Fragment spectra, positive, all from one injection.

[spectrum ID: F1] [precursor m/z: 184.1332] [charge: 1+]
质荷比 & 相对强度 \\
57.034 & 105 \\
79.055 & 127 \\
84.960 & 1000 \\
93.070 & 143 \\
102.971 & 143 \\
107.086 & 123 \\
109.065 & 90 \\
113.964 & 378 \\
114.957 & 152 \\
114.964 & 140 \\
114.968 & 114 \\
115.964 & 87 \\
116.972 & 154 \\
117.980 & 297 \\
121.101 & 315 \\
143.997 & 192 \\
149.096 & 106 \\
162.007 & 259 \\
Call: C10H18NO2+; most likely C10H14O2 as [M+NH4]+. No structure assigned. Some main peaks are unassigned, so the spectrum may be mixed. Elutes at 2.7 min.

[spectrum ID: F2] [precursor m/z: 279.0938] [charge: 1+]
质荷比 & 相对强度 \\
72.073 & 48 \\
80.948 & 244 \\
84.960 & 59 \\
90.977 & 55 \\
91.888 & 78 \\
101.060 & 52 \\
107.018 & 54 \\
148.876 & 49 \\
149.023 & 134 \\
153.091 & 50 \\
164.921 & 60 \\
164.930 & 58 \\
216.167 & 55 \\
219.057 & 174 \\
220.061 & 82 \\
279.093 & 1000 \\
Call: Ion formula C18H16OP+; adduct and structure open. This scan alone may not settle the call. Elutes at 2.7 min.

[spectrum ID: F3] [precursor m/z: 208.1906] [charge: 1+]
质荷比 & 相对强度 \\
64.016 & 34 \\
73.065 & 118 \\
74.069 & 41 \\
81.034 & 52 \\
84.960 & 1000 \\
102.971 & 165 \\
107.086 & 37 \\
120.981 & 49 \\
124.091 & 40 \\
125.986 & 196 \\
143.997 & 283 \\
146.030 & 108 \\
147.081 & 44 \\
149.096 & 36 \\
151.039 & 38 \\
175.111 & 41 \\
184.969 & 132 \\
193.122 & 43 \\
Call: Tentative composition C10H26NO3+. Another ion of the same compound would help confirm this. Some main peaks are unassigned, so the spectrum may be mixed. Elutes at 2.8 min.

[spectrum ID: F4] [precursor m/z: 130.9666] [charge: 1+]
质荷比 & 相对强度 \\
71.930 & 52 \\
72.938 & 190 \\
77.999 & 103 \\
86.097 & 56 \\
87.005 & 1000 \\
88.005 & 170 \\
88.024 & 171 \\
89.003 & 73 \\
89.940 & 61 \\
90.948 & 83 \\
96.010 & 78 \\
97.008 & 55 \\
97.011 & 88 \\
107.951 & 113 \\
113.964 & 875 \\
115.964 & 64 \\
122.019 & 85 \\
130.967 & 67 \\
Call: Likely iron adduct ion: FeC2H5NO2+. This scan alone may not settle the call. Confidence 0.95. Elutes at 2.8 min.

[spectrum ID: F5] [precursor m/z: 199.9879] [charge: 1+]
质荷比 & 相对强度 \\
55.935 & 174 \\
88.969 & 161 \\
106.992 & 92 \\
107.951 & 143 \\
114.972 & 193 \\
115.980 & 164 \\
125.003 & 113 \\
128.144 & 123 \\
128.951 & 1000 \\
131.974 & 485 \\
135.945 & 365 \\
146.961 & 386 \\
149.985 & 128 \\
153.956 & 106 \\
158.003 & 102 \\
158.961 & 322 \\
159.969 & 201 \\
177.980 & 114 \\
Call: Reads as inorganic or metal-containing ion. Confidence 0.80. Elutes at 2.8 min.

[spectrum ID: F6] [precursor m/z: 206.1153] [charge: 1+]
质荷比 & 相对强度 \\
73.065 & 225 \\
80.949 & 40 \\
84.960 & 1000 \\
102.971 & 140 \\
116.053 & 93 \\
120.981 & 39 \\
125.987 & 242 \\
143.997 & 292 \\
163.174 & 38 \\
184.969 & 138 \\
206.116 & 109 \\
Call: Ion formula C10H17NNaO2+; adduct and structure open. Another ion of the same compound would help confirm this. Some main peaks are unassigned, so the spectrum may be mixed. Elutes at 2.8 min.

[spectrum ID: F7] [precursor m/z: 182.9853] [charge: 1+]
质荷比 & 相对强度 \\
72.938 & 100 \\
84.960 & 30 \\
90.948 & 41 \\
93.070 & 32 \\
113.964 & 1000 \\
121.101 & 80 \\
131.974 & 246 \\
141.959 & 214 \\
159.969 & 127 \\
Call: Reads as inorganic or metal-containing ion. Confidence 0.80. Elutes at 2.8 min.

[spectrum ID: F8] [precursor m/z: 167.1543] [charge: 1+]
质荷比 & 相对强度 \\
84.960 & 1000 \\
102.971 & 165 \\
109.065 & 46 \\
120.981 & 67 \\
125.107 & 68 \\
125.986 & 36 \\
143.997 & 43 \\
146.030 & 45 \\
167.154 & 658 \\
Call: Tentative composition C10H19N2+. This spectrum alone may not be enough to confirm it. Some main peaks are unassigned, so the spectrum may be mixed. Elutes at 2.9 min.

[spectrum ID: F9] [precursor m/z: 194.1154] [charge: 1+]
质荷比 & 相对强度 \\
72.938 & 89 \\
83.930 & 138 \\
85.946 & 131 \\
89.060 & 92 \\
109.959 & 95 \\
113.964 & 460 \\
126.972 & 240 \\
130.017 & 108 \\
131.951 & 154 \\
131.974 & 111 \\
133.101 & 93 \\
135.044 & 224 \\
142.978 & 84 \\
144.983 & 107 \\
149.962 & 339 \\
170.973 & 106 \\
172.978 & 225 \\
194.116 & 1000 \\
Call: Reads as inorganic or metal-containing ion. This scan alone may not settle the call. Confidence 0.78. Elutes at 2.9 min.

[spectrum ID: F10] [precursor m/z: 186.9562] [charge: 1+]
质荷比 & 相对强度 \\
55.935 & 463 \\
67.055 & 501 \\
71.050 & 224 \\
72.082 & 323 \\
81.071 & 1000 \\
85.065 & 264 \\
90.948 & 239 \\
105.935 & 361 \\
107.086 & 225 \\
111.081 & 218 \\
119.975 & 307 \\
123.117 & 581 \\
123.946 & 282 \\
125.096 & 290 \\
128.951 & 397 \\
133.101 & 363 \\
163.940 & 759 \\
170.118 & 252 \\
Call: Likely iron adduct ion: FeC4H5NO4+. Confidence 0.88. Elutes at 2.9 min.

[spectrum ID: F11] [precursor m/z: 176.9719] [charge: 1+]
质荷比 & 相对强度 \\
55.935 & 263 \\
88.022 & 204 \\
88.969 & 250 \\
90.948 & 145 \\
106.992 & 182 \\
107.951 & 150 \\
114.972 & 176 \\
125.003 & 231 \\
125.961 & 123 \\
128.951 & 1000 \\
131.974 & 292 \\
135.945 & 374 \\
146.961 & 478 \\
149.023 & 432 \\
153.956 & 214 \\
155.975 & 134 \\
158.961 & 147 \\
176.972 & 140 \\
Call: Reads as inorganic or metal-containing ion. Confidence 0.80. Elutes at 2.9 min.

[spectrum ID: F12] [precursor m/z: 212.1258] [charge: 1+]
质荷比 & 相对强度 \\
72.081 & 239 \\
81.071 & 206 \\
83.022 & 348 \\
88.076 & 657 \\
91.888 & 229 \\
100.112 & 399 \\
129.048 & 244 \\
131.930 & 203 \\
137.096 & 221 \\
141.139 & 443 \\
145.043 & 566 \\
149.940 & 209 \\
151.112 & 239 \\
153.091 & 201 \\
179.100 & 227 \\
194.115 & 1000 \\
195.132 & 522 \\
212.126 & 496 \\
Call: Precursor loses H2O to 194.115. Low-mass fragments fit 100.112 C6H14N+, 88.076 C4H10NO+, 72.081 C4H10N+. Formula: undetermined. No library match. Elutes at 2.9 min.

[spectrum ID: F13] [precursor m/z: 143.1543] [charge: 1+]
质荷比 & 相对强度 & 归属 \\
72.081 & 187 & C4H10N+ (C4H9N lost) \\
79.019 & 127 &  \\
84.960 & 488 &  \\
85.077 & 93 & C4H9N2+ (C4H10 lost) \\
88.024 & 57 &  \\
97.008 & 44 &  \\
98.097 & 31 &  \\
100.113 & 562 & C6H14N+ (C2H5N lost) \\
102.013 & 47 &  \\
102.971 & 86 &  \\
103.956 & 48 &  \\
114.115 & 1000 &  \\
115.119 & 73 &  \\
120.024 & 223 &  \\
121.966 & 135 &  \\
122.019 & 80 &  \\
143.154 & 136 & precursor \\
Call: C8H19N2+; most likely C8H18N2 as [M+H]+. No structure assigned. Confidence 0.74. Elutes at 2.9 min.

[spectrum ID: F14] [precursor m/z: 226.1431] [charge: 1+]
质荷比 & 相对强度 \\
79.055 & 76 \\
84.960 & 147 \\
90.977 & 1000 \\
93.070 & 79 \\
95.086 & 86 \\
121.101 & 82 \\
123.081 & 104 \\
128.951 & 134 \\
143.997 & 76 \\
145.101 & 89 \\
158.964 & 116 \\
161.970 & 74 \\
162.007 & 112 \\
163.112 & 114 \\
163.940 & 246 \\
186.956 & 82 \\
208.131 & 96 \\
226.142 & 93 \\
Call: Tentative composition C12H20NO3+. This spectrum alone may not be enough to confirm it. Some main peaks are unassigned, so the spectrum may be mixed. Elutes at 2.9 min.

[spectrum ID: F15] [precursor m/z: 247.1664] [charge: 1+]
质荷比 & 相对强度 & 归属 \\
72.962 & 35 &  \\
81.071 & 42 & C6H9+ \\
91.888 & 48 &  \\
99.044 & 32 &  \\
109.065 & 74 &  \\
121.101 & 37 &  \\
124.087 & 1000 & C6H10N3+ \\
125.090 & 69 &  \\
131.978 & 31 &  \\
135.081 & 44 &  \\
169.086 & 73 &  \\
184.133 & 199 &  \\
189.113 & 46 & C10H13N4+ (C2H6N2 lost) \\
193.123 & 33 &  \\
206.916 & 35 &  \\
224.927 & 125 &  \\
244.798 & 35 &  \\
247.167 & 33 & precursor \\
Call: Tentative composition C12H19N6+. This scan alone may not settle the call. Confidence 0.90. Elutes at 2.9 min.

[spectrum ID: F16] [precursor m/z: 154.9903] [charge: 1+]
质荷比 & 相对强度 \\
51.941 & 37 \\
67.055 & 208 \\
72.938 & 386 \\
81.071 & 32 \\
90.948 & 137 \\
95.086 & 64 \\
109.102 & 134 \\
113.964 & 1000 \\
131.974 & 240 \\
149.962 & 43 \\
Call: Likely iron adduct ion: FeC4H7N2O+. Confidence 0.94. Elutes at 3.0 min.

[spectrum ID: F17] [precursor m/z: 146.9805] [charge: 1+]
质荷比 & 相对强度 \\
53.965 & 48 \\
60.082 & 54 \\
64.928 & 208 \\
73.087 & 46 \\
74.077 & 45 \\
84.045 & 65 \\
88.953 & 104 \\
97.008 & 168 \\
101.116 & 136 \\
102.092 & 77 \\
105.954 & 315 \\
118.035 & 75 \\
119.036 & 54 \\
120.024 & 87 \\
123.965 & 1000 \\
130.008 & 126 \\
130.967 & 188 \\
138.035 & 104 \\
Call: Reads as inorganic or metal-containing ion. Confidence 0.80. Elutes at 3.0 min.

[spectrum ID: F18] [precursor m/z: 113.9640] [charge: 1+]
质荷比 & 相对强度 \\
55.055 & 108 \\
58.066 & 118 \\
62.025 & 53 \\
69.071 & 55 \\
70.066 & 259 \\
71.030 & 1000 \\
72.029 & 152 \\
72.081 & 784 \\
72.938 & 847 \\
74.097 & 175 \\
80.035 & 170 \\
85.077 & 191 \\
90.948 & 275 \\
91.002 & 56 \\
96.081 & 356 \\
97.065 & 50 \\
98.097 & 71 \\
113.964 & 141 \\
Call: Likely iron adduct ion: FeC2H4NO+. This scan alone may not settle the call. Confidence 0.95. Elutes at 3.0 min.

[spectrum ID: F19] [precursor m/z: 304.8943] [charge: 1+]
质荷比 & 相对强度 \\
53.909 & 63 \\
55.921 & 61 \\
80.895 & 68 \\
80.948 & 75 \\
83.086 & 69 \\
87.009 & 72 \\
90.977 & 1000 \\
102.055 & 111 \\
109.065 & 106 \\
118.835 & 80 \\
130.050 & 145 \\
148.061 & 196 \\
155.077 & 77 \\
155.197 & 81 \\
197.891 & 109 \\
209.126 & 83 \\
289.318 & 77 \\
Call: Reads as inorganic or metal-containing ion. This scan alone may not settle the call. Confidence 0.75. Elutes at 3.0 min.

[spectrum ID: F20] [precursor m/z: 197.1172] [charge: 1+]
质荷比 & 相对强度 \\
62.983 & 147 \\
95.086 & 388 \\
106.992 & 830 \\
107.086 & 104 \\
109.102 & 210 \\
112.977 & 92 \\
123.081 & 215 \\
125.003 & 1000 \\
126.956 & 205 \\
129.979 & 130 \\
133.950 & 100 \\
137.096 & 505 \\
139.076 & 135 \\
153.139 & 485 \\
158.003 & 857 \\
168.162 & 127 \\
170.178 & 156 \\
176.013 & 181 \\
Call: Tentative composition C11H17O3+. This scan alone may not settle the call. Some main peaks are unassigned, so the spectrum may be mixed. Elutes at 3.1 min.

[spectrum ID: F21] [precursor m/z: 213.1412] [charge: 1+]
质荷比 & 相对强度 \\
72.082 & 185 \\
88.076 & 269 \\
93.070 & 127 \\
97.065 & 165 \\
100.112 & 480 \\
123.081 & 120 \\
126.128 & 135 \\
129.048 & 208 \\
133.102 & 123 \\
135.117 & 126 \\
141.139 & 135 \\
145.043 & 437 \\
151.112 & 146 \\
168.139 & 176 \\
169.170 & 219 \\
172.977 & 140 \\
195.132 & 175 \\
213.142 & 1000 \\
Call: Precursor loses H2O to 195.132. Low-mass fragments fit 141.139 C8H17N2+, 135.117 C10H15+, 126.128 C8H16N+, 100.112 C6H14N+, 93.070 C7H9+, 72.082 C4H10N+. Formula: undetermined. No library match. Elutes at 3.1 min.

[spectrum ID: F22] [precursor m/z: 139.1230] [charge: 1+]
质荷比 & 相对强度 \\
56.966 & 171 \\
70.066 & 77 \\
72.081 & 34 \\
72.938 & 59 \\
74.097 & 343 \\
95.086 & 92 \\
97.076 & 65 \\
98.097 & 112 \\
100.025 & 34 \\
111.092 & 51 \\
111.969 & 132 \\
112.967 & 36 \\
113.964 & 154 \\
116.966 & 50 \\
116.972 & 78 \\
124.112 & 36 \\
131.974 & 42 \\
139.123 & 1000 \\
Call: Tentative composition C8H15N2+. This spectrum alone may not be enough to confirm it. Elutes at 3.1 min.

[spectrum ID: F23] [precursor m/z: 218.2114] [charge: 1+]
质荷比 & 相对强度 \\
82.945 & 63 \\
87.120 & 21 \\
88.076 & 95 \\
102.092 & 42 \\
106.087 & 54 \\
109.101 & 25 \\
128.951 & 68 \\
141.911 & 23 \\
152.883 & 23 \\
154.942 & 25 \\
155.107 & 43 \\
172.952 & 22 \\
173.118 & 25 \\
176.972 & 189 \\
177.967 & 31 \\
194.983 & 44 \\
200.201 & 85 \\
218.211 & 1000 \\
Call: Ion formula C12H28NO2+; adduct and structure open. Elutes at 3.1 min.

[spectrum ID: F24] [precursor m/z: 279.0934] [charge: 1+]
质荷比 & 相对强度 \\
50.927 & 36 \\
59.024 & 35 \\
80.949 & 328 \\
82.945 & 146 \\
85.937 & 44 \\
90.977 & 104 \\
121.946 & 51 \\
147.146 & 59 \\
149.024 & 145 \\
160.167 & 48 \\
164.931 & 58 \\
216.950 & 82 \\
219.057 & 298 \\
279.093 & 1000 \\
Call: Ion formula C18H16OP+; adduct and structure open. This scan alone may not settle the call. Some main peaks are unassigned, so the spectrum may be mixed. Elutes at 3.1 min.

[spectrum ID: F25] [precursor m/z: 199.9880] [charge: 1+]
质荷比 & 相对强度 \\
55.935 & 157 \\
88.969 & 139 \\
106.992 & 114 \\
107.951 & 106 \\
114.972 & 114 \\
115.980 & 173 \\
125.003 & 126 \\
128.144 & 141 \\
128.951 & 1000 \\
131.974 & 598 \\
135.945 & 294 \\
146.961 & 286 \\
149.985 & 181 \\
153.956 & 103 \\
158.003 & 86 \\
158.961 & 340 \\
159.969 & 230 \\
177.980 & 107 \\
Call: Reads as inorganic or metal-containing ion. Confidence 0.80. Elutes at 3.2 min.

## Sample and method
Mass spectrometer: Q Exactive
Study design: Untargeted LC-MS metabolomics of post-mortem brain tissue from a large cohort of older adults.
Sample metadata: run type: blank
Project: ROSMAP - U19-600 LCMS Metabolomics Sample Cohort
Keywords: brain
